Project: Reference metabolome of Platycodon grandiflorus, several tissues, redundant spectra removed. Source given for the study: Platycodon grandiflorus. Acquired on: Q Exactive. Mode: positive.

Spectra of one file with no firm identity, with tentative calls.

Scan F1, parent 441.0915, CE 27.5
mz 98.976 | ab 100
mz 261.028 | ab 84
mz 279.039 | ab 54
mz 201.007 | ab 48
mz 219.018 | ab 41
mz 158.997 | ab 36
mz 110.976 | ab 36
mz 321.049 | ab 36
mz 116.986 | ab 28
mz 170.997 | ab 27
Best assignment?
Reads as metal adduct ion. (p = 0.61)

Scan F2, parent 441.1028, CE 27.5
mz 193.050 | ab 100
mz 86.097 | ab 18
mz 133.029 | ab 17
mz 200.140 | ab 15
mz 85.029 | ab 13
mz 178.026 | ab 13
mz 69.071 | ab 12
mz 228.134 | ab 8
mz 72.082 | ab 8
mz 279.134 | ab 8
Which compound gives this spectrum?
Small ions: 86.097 C5H12N+, 85.029 C4H5O2+.

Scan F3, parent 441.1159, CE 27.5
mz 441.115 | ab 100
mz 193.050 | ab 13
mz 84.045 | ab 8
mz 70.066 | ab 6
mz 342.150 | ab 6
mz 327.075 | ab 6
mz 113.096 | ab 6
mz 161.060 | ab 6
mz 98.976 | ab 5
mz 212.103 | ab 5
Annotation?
Small ions: 113.096 C7H13O+, 84.045 C4H6NO+.

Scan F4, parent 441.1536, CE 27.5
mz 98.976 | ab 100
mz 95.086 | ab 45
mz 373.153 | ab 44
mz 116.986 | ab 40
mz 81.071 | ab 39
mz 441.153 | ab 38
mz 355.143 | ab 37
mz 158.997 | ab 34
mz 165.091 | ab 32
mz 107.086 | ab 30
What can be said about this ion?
Small ions: 107.086 C8H11+, 95.086 C7H11+, 81.071 C6H9+.

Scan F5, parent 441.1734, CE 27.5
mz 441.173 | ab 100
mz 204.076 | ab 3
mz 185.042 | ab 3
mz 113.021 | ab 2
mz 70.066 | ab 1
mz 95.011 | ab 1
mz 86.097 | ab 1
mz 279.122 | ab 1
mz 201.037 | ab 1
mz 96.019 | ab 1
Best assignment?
Mass differences fit C6H10O5 to 279.122. Small ions: 86.097 C5H12N+.

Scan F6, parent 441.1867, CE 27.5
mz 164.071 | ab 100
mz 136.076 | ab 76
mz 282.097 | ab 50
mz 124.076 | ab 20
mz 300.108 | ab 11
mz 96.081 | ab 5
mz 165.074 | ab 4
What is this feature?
Ranked ion formulas (unconfirmed): C20H29N2O9+ (83% of fragment height). The first would be C20H28N2O9 as [M+H]+. Assuming C20H29N2O9+: main product ions: 300.108 C13H18NO7+, 282.097 C13H16NO6+, 164.071 C9H10NO2+, 136.076 C8H10NO+, 124.076 C7H10NO+, 96.081 C6H10N+.

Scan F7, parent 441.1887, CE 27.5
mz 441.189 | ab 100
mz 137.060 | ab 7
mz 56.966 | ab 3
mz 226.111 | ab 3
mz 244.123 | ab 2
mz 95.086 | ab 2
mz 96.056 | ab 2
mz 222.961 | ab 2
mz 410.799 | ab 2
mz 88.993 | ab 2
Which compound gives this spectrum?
Ion formula probably C23H30NaO7+. (p = 0.51).
Ranked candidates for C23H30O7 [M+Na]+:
- 9-acetoxy-4,4'-dihydroxy-3,3',5'-trimethoxylignan, COc1cc(CC(COC(C)=O)C(C)Cc2cc(OC)c(O)c(OC)c2)ccc1O: 12%
- something else: 88%
Peaks:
- 441.189 = C23H30NaO7+ precursor
- 137.060 = C8H9O2+
- 95.086 = C7H11+

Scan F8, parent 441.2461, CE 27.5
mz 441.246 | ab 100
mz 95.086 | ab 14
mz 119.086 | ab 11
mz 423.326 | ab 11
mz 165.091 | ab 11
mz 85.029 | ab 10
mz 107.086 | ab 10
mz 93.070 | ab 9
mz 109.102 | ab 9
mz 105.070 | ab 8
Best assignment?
Ion formula probably C21H38NaO8+. The call may need more than this one scan. (p = 0.58).
Peaks:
- 441.246 = C21H38NaO8+ precursor
- 165.091 = C10H13O2+
- 119.086 = C9H11+
- 109.102 = C8H13+
- 107.086 = C8H11+
- 105.070 = C8H9+
- 95.086 = C7H11+
- 93.070 = C7H9+
- 85.029 = C4H5O2+
